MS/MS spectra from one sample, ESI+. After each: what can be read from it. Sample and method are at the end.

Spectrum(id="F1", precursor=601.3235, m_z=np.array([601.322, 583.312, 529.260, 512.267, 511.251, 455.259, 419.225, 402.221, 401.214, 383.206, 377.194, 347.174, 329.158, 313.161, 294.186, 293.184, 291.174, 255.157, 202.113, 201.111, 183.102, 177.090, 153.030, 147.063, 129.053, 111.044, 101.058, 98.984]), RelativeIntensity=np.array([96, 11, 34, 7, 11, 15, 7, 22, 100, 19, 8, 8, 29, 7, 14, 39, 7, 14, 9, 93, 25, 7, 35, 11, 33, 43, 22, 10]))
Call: Precursor loses H2O to 583.312, C6H10O4 to 455.259. Main product ions: 529.260 C26H41O11+, 401.214 C20H33O8+, 201.111 C10H17O4+, 111.044 C6H7O2+. Likely (AA-BD)3 cyclic, O=C1CCCCC(=O)OCCCCOC(=O)CCCCC(=O)OCCCCOC(=O)CCCCC(=O)OCCCCO1 (C30H48O12, [M+H]+). Estimated probability 0.83. RT = 351 s.
Candidates for C30H48O12 [M+H]+, with the chance of each: (AA-BD)3 cyclic, O=C1CCCCC(=O)OCCCCOC(=O)CCCCC(=O)OCCCCOC(=O)CCCCC(=O)OCCCCO1, p=83% | none of these, p=17%

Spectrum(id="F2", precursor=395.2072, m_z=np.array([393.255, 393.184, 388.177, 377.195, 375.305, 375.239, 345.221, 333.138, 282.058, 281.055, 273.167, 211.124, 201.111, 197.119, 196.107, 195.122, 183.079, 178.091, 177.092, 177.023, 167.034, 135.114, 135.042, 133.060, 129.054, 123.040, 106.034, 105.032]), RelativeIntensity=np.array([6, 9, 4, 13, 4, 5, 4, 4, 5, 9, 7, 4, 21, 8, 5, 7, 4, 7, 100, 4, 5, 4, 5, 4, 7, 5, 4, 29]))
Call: Precursor loses H2O to 377.195. Fragment formulas: 377.195 C21H29O6+, 201.111 C10H17O4+, 105.032 C7H5O+. Best ion formula, uncertain: C21H31O7+. Estimated probability 0.69. RT = 384 s

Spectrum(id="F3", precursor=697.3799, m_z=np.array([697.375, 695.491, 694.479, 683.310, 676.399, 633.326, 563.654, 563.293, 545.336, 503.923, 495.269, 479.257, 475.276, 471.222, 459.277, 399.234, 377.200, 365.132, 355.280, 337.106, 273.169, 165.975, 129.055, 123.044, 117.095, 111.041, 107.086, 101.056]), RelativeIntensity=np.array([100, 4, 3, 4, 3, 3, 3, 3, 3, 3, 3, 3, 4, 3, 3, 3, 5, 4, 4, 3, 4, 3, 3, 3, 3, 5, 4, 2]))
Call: Fragment formulas: 355.280 C21H39O4+, 107.086 C8H11+. Best ion formula, uncertain: C36H57O13+. Estimated probability 0.58. RT = 388 s

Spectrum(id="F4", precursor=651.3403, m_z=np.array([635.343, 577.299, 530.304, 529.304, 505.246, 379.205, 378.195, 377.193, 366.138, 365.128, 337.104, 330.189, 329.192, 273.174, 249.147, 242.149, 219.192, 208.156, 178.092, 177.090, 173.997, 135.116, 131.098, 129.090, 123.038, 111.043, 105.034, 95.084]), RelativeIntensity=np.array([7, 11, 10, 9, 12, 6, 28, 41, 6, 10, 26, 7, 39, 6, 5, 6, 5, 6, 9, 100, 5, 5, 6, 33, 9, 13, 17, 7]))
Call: Best ion formula, uncertain: C34H51O12+. Another ion of the same compound would help confirm this. Estimated probability 0.69. RT = 419 s

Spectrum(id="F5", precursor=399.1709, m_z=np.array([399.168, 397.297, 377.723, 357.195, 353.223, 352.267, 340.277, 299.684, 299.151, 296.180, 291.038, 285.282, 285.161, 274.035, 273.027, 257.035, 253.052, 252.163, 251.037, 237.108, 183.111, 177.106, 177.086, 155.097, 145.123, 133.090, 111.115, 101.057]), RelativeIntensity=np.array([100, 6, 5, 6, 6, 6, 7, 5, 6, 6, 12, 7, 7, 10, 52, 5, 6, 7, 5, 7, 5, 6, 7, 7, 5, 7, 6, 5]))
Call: Best ion formula, uncertain: C21H29NaO4P+. Another ion of the same compound would help confirm this. Estimated probability 0.73. RT = 432 s

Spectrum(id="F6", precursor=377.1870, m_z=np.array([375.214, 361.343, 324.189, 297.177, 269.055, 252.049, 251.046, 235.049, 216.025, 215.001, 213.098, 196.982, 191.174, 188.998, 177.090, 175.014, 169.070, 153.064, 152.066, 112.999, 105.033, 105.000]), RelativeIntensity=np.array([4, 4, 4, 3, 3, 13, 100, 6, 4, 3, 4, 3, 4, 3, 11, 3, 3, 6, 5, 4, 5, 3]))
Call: Ion C21H30O4P+, likely [M+H]+ of C21H29O4P; structure open. Class: Organic phosphoric acids and derivatives. Estimated probability 0.83. RT = 435 s

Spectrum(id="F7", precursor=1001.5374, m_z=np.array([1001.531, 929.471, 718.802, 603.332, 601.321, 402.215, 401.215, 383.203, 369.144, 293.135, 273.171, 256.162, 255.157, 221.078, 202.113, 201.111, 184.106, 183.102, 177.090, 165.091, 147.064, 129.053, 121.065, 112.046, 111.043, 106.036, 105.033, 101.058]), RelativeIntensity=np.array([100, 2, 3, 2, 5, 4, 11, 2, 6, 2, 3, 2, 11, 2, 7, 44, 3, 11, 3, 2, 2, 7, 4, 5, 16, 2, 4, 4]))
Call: Peaks explained: 401.215 C20H33O8+, 201.111 C10H17O4+, 111.043 C6H7O2+. Best ion formula, uncertain: C50H81O20+. Estimated probability 0.58. RT = 437 s

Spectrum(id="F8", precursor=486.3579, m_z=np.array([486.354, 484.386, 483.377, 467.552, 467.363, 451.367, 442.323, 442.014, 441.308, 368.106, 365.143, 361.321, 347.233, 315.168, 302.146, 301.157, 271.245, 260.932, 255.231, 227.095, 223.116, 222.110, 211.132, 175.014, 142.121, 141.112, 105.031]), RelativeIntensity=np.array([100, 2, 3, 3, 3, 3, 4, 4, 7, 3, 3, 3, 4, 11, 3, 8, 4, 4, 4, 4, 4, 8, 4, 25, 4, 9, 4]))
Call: Best ion formula, uncertain: C28H49NNaO4+. Another ion of the same compound would help confirm this. RT = 516 s

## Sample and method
Source: Homo sapiens
Acquired on: maXis
Material: skin swab
Title: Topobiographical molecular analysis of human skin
